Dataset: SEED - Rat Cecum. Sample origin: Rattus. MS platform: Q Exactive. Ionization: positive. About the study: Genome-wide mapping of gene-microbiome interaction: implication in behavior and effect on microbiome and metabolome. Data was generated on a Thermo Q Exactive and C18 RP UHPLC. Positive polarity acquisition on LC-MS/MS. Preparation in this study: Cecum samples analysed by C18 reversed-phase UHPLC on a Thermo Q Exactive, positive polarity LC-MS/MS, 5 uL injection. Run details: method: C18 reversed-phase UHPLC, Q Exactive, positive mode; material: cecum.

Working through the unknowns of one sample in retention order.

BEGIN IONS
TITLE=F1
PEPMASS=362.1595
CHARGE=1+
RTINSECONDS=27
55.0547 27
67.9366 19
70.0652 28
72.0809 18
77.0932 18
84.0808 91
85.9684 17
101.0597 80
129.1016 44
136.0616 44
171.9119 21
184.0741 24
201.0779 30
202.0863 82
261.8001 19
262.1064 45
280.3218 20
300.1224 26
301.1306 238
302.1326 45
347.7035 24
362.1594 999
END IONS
Formula candidates: C19H24NO6+ (59% of fragment height). Under C19H24NO6+: fragments: 300.1224 C17H18NO4+, 262.1064 C14H16NO4+, 202.0863 C12H12NO2+, 101.0597 C5H9O2+, 55.0547 C4H7+.

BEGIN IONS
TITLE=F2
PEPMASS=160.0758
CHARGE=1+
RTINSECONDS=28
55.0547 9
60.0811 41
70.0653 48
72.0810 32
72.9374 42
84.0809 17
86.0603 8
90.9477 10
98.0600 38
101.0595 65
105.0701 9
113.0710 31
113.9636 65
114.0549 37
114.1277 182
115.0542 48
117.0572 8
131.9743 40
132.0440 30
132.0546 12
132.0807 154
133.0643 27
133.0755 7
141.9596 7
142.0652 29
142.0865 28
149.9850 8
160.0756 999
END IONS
C10H10NO+; most likely C10H9NO as [M+H]+. No structure assigned.

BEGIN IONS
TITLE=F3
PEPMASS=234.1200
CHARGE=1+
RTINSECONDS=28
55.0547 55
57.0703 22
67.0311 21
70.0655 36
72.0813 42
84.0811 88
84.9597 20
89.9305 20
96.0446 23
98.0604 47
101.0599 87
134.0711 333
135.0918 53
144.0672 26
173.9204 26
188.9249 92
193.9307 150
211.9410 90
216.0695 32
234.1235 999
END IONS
Small ions: 135.0918 C8H11N2+, 101.0599 C5H9O2+, 98.0604 C5H8NO+, 96.0446 C5H6NO+, 84.0811 C5H10N+, 72.0813 C4H10N+, 70.0655 C4H8N+, 57.0703 C4H9+, 55.0547 C4H7+. Often a marker: 84.0811 (lysine or pipecolate immonium); isomers are possible.

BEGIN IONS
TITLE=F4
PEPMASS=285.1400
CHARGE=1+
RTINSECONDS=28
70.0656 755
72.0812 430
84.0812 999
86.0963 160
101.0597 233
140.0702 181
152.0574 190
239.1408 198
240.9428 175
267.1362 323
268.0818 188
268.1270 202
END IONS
Small ions: 86.0963 C5H12N+, 84.0812 C5H10N+, 72.0812 C4H10N+, 70.0656 C4H8N+. Often a marker: 86.0963 (leucine or isoleucine immonium), 84.0812 (lysine or pipecolate immonium), 70.0656 (proline immonium); isomers are possible.

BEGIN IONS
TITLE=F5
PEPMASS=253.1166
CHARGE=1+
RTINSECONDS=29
55.0547 148 C4H7+
60.9294 18
70.0654 106 C4H8N+
83.0493 27 C5H7O+
84.0807 87 C5H10N+
86.9462 23
101.0596 180 C5H9O2+
110.0709 29
118.0648 28 C8H8N+
123.0917 24 C7H11N2+
136.0388 22 C7H6NO2+
137.0452 37
138.0178 40 C6H4NO3+
151.9273 22
152.0705 117 C8H10NO2+
153.0656 29 C7H9N2O2+
153.1019 143 C8H13N2O+
154.0858 26 C8H12NO2+
161.0709 49 C9H9N2O+
165.1001 231 C7H14N2NaO+
174.8990 23
182.0815 35 C9H12NO3+
195.0772 24
195.1136 25 C10H15N2O2+
229.9280 26
236.0897 42 C10H15NNaO4+
236.1282 50
253.1169 999 C10H18N2NaO4+ (precursor)
END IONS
Tentatively N,N'-Diacetyl-lysine, CC(=O)NCCCCC(NC(C)=O)C(=O)O (C10H18N2O4, [M+Na]+).
Candidates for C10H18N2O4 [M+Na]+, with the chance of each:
- N,N'-Diacetyl-lysine, CC(=O)NCCCCC(NC(C)=O)C(=O)O (59%)
- none of these (41%)

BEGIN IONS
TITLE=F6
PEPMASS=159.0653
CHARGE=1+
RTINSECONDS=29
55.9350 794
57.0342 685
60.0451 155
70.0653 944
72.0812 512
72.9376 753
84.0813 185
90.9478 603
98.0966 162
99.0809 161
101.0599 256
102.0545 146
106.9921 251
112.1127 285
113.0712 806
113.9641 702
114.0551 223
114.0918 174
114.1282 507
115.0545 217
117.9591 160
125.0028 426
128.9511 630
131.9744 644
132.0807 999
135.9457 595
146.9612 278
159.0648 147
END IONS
Reads as inorganic or metal-containing ion. This scan alone may not settle the call.

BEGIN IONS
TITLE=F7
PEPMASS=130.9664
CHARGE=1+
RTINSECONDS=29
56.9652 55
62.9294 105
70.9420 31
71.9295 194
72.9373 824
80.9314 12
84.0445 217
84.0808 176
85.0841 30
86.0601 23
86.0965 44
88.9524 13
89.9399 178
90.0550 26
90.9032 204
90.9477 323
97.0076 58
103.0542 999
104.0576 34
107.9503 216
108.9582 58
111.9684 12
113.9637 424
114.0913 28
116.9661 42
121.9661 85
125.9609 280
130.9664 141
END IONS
Reads as iron adduct ion (FeC2H5NO2+).

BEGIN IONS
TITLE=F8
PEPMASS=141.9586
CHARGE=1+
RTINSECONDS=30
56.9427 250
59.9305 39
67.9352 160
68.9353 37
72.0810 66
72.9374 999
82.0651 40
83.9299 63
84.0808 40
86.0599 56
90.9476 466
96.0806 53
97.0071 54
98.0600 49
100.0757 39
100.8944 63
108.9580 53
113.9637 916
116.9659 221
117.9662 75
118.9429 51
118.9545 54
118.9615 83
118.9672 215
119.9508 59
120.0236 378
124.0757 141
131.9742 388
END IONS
Reads as inorganic or metal-containing ion.
